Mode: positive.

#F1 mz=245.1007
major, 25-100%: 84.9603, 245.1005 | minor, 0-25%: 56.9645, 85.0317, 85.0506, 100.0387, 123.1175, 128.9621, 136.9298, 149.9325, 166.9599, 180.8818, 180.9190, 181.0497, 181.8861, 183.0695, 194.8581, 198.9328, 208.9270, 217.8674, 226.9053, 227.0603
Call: Formula: undetermined. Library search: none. RT 361 s.

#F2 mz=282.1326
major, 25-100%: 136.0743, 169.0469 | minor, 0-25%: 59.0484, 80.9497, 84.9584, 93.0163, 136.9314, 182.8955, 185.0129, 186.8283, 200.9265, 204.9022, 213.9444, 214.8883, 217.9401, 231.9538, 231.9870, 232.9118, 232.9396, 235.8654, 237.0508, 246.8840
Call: Best ion formula, uncertain: C12H21NNaO5+. Estimated probability 0.53. RT 373 s.
Peaks: 169.0469 = C6H10NaO4+; 136.0743 = C6H11NNaO+; 59.0484 = C3H7O+

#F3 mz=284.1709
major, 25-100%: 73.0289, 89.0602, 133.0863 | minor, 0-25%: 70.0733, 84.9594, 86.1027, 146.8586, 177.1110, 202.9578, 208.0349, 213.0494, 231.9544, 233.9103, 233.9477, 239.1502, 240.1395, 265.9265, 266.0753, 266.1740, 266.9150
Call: Tentative formulas, best first: C11H26NO7+ (score 0.24, explains 49%). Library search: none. RT 394 s.

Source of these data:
Source: Mus musculus
MS platform: 6545 Q-TOF LC/MS
Study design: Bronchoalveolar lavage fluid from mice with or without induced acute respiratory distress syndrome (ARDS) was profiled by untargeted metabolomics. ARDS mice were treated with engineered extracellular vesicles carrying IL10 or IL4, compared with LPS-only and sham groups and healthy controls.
Extract: chloroform-methanol-water (1:3:1)
Health: ARDS model
Material: bronchoalveolar lavage fluid
Treatment: sham (no EV treatment)
Latitude and longitude as deposited: 40.00 N, 83.02 W
Project: Metadata upload MSV000089900 -GNPS - Untargeted metabolomics of mice BALF (treatment of ARDS with engineered EVs) (POSITIVE mode)
